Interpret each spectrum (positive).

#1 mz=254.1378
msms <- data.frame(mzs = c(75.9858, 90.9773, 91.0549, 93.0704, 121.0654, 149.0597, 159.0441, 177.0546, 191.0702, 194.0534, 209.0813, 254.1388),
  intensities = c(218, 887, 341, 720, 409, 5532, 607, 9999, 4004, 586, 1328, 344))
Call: Neutral losses: C2H7N to 209.0813. Fragments with one fitting formula: 93.0704 C7H9+. Tentative formulas, best first: C13H20NO4+ 0.42. Elutes at 3.4 min.

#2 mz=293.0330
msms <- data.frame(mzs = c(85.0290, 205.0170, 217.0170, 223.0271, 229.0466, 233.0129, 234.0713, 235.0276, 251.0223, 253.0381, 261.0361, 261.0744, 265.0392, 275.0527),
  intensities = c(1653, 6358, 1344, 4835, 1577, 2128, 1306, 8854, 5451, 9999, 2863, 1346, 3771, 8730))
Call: Neutral losses: CO to 265.0392, C2H2O to 251.0223, C2H4O2 to 233.0129. Fragments with one fitting formula: 85.0290 C4H5O2+. Elutes at 3.4 min.

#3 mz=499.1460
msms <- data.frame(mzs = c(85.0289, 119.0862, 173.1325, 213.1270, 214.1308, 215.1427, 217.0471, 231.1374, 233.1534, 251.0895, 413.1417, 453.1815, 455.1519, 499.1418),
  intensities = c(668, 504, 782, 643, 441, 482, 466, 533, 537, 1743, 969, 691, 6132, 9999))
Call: Fragments with one fitting formula: 173.1325 C13H17+, 119.0862 C9H11+, 85.0289 C4H5O2+. Elutes at 3.5 min.

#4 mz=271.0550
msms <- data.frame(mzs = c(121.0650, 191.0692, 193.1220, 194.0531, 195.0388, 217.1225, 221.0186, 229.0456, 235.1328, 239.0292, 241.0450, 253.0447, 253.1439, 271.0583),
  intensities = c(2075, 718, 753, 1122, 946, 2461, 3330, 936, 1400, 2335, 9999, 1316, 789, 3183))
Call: Neutral losses: H2O to 253.0447, CH2O to 241.0450, CH4O to 239.0292. Tentative formulas, best first: C13H16ClO2S+ 0.34; C12H16O3PS+ 0.11. Elutes at 3.3 min.

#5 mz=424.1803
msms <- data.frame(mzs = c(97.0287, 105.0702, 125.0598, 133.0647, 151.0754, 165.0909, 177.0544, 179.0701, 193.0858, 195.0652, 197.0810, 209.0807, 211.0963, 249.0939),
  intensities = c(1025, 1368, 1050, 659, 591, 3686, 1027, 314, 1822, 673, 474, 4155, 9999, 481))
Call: Tentative composition C17H30NO11+. Elutes at 3.2 min.
Peak formulas, by exact mass: 211.0963 C11H15O4+; 209.0807 C11H13O4+; 197.0810 C10H13O4+; 195.0652 C10H11O4+; 193.0858 C11H13O3+; 177.0544 C10H9O3+; 165.0909 C10H13O2+; 151.0754 C9H11O2+; 133.0647 C9H9O+; 125.0598 C7H9O2+; 105.0702 C8H9+; 97.0287 C5H5O2+

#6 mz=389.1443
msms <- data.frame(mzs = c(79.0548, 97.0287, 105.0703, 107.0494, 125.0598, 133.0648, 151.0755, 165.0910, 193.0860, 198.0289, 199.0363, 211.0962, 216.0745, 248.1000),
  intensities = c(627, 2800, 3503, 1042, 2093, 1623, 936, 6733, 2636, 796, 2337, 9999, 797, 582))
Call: C17H25O10+; most likely C17H24O10 as [M+H]+. No structure assigned. Elutes at 3.4 min.
Peak formulas, by exact mass: 211.0962 C11H15O4+; 193.0860 C11H13O3+; 165.0910 C10H13O2+; 151.0755 C9H11O2+; 133.0648 C9H9O+; 125.0598 C7H9O2+; 107.0494 C7H7O+; 105.0703 C8H9+; 97.0287 C5H5O2+; 79.0548 C6H7+

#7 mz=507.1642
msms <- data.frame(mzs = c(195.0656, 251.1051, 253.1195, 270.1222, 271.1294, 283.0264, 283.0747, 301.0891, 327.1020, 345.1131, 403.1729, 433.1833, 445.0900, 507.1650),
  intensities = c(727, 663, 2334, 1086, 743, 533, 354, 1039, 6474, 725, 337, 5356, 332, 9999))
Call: Neutral losses: C6H10O5 to 345.1131, C6H12O6 to 327.1020. Elutes at 3.5 min.

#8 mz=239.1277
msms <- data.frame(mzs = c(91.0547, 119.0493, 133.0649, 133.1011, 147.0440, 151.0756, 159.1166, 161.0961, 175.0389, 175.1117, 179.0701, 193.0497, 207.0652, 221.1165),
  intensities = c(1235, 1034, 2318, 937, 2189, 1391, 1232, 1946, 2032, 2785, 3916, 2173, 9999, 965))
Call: The ion is C13H19O4+. Some main peaks are unassigned, so the spectrum may be mixed. Elutes at 3.2 min.

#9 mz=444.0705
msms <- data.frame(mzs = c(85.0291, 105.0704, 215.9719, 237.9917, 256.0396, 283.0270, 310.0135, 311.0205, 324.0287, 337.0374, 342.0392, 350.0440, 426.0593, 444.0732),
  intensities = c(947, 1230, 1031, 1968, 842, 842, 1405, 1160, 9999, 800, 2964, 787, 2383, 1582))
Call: Reads as iron adduct ion (FeC17H24O10+). Elutes at 3.3 min.

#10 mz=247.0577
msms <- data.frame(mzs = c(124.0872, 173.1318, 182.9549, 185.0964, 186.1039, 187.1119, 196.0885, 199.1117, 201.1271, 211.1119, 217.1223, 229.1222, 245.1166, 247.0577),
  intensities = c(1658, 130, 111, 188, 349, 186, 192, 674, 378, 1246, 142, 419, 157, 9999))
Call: The ion is C11H12NaO5+. This scan alone may not settle the call. Elutes at 3.1 min.

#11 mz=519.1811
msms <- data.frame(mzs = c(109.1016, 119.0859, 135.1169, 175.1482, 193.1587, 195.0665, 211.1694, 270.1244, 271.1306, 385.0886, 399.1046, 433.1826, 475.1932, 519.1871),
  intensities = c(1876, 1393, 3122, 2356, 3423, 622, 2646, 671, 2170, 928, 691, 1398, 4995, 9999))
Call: Neutral losses: CO2 to 475.1932, C3H2O3 to 433.1826. Fragments with one fitting formula: 135.1169 C10H15+, 119.0859 C9H11+, 109.1016 C8H13+. Elutes at 3.5 min.

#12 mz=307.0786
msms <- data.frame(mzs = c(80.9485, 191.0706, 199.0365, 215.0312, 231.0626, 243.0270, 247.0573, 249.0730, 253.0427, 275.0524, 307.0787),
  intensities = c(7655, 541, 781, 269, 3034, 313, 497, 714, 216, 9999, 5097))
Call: C13H16NaO7+; most likely C13H16O7 as [M+Na]+. No structure assigned. Elutes at 3.3 min.
Peak formulas, by exact mass: 307.0787 C13H16NaO7+ (precursor); 275.0524 C12H12NaO6+; 249.0730 C11H14NaO5+; 247.0573 C11H12NaO5+; 231.0626 C11H12NaO4+; 199.0365 C10H8NaO3+; 191.0706 C11H11O3+

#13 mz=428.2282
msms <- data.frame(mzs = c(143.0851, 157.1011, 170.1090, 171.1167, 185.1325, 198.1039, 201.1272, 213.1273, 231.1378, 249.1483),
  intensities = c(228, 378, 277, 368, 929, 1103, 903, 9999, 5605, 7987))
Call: [M+NH4]+ of C21H30O8; a weak lead is Pteroside D, Cc1cc2c(c(C)c1CCOC1OC(CO)C(O)C(O)C1O)C(=O)C(C)(C)C2O or something close to it. Elutes at 3.3 min.
Peak formulas, by exact mass: 249.1483 C15H21O3+; 231.1378 C15H19O2+; 213.1273 C15H17O+; 201.1272 C14H17O+; 198.1039 C14H14O+•; 185.1325 C14H17+
Possible structures for C21H30O8 [M+NH4]+ (probability): Pteroside D, Cc1cc2c(c(C)c1CCOC1OC(CO)C(O)C(O)C1O)C(=O)C(C)(C)C2O, p=0.31; Pteroside A, Cc1cc2c(c(C)c1CCOC1OC(CO)C(O)C(O)C1O)C(=O)C(C)(CO)C2, p=0.24; Cc1cc2c(c(CO)c1CCOC1OC(CO)C(O)C(O)C1O)C(=O)C(C)C2C, p=0.04; something else, p=0.41

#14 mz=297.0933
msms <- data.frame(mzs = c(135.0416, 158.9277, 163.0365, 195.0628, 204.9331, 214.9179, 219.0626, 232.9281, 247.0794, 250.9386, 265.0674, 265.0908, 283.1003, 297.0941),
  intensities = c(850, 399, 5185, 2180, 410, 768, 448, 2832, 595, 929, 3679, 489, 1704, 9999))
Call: Tentative composition C12H18NaO7+. This scan alone may not settle the call. Elutes at 3.1 min.

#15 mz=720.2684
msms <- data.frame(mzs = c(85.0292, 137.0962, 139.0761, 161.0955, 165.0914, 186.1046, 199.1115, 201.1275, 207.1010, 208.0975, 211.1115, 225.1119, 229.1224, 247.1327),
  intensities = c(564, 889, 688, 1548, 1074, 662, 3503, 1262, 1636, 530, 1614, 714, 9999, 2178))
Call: Fragments with one fitting formula: 165.0914 C10H13O2+, 139.0761 C8H11O2+, 137.0962 C9H13O+. Elutes at 3.5 min.

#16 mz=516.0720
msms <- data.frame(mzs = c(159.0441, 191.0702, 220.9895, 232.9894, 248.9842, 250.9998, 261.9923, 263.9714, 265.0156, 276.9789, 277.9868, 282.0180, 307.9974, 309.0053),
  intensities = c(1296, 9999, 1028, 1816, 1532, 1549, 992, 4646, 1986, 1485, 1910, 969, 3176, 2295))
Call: Likely metal adduct ion. Elutes at 3.3 min.

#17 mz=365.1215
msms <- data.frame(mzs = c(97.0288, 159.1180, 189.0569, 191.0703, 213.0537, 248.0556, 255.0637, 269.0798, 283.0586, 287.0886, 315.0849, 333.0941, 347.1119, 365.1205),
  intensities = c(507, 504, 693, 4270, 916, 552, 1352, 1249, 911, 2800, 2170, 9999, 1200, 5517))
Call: Tentative composition C16H22NaO8+. Elutes at 3.4 min.
Peak formulas, by exact mass: 365.1205 C16H22NaO8+ (precursor); 347.1119 C16H20NaO7+; 333.0941 C15H18NaO7+; 287.0886 C14H16NaO5+; 191.0703 C11H11O3+; 159.1180 C12H15+; 97.0288 C5H5O2+

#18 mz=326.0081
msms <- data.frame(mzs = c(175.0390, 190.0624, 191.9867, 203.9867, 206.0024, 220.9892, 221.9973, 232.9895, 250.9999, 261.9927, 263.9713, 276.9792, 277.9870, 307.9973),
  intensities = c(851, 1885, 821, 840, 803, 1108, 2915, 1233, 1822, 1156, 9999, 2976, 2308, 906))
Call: Likely metal adduct ion. Elutes at 3.3 min.

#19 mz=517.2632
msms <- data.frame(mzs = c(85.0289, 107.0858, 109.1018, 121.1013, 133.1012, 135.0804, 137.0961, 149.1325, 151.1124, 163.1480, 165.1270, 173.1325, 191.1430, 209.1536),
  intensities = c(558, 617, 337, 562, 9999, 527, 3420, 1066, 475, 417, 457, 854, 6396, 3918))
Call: [M+H]+ of C25H40O11; a weak lead is Gusanlungionoside A, CC1=CC(=O)CC(C)(C)C1C=CC(C)OC1OC(CO)C(O)C(O)C1OC1OC(C)C(O)C(O)C1O or something close to it. Elutes at 3.4 min.
Peak formulas, by exact mass: 209.1536 C13H21O2+; 191.1430 C13H19O+; 173.1325 C13H17+; 165.1270 C11H17O+; 163.1480 C12H19+; 151.1124 C10H15O+; 149.1325 C11H17+; 137.0961 C9H13O+; 135.0804 C9H11O+; 133.1012 C10H13+; 121.1013 C9H13+; 107.0858 C8H11+; 85.0289 C4H5O2+
Possible structures for C25H40O11 [M+H]+ (probability): Gusanlungionoside A, CC1=CC(=O)CC(C)(C)C1C=CC(C)OC1OC(CO)C(O)C(O)C1OC1OC(C)C(O)C(O)C1O, p=0.06; Eriojaposide B, CC1=CC(=O)CC(C)(C)C1C=CC(C)OC1OC(COC2OC(C)C(O)C(O)C2O)C(O)C(O)C1O, p=0.04; something else, p=0.90

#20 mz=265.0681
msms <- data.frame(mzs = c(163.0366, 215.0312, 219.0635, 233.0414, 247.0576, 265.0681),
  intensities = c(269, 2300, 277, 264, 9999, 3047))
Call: Tentative composition C11H14NaO6+. Elutes at 3.1 min.
Peak formulas, by exact mass: 265.0681 C11H14NaO6+ (precursor); 247.0576 C11H12NaO5+
Possible structures for C11H14O6 [M+Na]+ (probability): COC(=O)C1=COC(O)C2C(CO)=CCC12O (in silico), p=0.11; COC(=O)C1=COC(O)=C2C(C)(O)CCC12O, p=0.06; COC(=O)C1=COC(O)C2C(C)=CC(O)C12O, p=0.06; COC(=O)C1=COC(O)C2C1C=CC2(O)CO, p=0.05; something else, p=0.72

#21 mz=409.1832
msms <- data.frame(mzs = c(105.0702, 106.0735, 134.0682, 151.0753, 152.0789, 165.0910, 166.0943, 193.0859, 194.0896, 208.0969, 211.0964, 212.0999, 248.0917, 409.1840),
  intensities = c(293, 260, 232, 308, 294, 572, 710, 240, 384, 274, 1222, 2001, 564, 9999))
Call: Fragments with one fitting formula: 105.0702 C8H9+. Elutes at 3.2 min.

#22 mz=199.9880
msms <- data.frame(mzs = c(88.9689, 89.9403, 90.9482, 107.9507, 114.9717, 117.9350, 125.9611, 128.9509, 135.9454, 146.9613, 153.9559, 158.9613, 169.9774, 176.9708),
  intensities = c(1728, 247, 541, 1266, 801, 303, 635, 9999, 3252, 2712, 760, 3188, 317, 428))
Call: Likely inorganic or metal-containing ion. Elutes at 3.1 min.

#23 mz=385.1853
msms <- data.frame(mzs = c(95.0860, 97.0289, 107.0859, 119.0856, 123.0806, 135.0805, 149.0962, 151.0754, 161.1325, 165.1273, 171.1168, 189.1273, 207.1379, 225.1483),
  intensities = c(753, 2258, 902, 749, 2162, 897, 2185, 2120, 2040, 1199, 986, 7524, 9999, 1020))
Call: C19H29O8+; most likely C19H28O8 as [M+H]+. No structure assigned. Elutes at 3.2 min.
Peak formulas, by exact mass: 225.1483 C13H21O3+; 207.1379 C13H19O2+; 189.1273 C13H17O+; 171.1168 C13H15+; 165.1273 C11H17O+; 161.1325 C12H17+; 151.0754 C9H11O2+; 149.0962 C10H13O+; 135.0805 C9H11O+; 123.0806 C8H11O+; 119.0856 C9H11+; 107.0859 C8H11+; 97.0289 C5H5O2+; 95.0860 C7H11+

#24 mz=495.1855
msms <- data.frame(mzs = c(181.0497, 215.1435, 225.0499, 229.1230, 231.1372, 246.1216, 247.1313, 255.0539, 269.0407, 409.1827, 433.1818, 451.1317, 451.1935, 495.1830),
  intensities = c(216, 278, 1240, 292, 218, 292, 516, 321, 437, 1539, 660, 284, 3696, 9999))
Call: Tentative composition C22H32NaO11+. This scan alone may not settle the call. Elutes at 3.5 min.
Peak formulas, by exact mass: 495.1830 C22H32NaO11+ (precursor); 451.1935 C21H32NaO9+; 247.1313 C13H20NaO3+; 229.1230 C15H17O2+; 215.1435 C15H19O+; 181.0497 C9H9O4+

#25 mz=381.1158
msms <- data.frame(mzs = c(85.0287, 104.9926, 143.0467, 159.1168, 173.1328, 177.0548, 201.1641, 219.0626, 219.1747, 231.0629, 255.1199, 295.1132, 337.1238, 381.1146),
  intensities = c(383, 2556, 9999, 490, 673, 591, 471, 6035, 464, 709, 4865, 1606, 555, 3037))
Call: C16H22NaO9+; most likely C16H22O9 as [M+Na]+. No structure assigned. Elutes at 3.4 min.
Peak formulas, by exact mass: 381.1146 C16H22NaO9+ (precursor); 231.0629 C11H12NaO4+; 219.0626 C10H12NaO4+; 177.0548 C10H9O3+; 173.1328 C13H17+; 159.1168 C12H15+; 143.0467 C8H8NaO+

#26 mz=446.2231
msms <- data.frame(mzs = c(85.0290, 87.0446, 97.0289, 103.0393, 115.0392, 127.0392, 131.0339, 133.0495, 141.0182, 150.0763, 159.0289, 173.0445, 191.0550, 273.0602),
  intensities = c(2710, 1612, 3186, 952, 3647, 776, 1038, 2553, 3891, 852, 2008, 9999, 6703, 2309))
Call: Tentative composition C17H36NO12+. This ion alone may not settle the call. Elutes at 3.2 min.
Peak formulas, by exact mass: 191.0550 C7H11O6+; 173.0445 C7H9O5+; 159.0289 C6H7O5+; 150.0763 C5H12NO4+; 141.0182 C6H5O4+; 133.0495 C5H9O4+; 131.0339 C5H7O4+; 127.0392 C6H7O3+; 115.0392 C5H7O3+; 103.0393 C4H7O3+; 97.0289 C5H5O2+; 87.0446 C4H7O2+; 85.0290 C4H5O2+

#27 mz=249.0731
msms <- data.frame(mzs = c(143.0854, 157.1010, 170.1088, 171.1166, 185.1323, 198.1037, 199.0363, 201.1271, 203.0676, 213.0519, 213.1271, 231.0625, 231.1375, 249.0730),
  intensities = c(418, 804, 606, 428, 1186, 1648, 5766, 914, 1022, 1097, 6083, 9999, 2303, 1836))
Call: Tentative composition C11H14NaO5+. This ion alone may not settle the call. Elutes at 3.3 min.
Peak formulas, by exact mass: 249.0730 C11H14NaO5+ (precursor); 231.0625 C11H12NaO4+; 203.0676 C10H12NaO3+

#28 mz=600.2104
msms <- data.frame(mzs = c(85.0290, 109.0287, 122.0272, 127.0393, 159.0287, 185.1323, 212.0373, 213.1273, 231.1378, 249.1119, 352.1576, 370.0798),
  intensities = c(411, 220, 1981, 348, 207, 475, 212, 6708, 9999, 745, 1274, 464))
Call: Tentative composition C27H38NO12S+. Elutes at 3.1 min.
Peak formulas, by exact mass: 370.0798 C12H20NO10S+; 352.1576 C18H26NO4S+; 249.1119 C14H17O4+; 231.1378 C15H19O2+; 213.1273 C15H17O+; 185.1323 C14H17+; 122.0272 C3H8NO2S+; 85.0290 C4H5O2+

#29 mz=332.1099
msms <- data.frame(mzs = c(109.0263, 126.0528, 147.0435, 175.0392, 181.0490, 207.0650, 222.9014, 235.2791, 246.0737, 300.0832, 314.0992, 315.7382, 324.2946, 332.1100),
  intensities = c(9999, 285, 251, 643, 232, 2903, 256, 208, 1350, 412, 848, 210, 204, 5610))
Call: C15H19NNaO6+; most likely C15H19NO6 as [M+Na]+. No structure assigned. Elutes at 3.2 min.
Peak formulas, by exact mass: 332.1100 C15H19NNaO6+ (precursor); 246.0737 C11H13NNaO4+; 207.0650 C11H11O4+; 175.0392 C10H7O3+; 109.0263 C4H6NaO2+
Possible structures for C15H19NO6 [M+Na]+ (probability): COc1cc(C=CC(=O)NCCCC(=O)O)cc(OC)c1O (in silico), p=0.18; something else, p=0.82

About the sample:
Source: Stachytarpheta cayennensis
Instrument: Q Exactive
Sample: material: plant; method: C18 reverse phase, positive mode, Q Exactive; extract: methanol-water (4:1); latitude and longitude as deposited: 21.64 N, 158.05 W
Dataset: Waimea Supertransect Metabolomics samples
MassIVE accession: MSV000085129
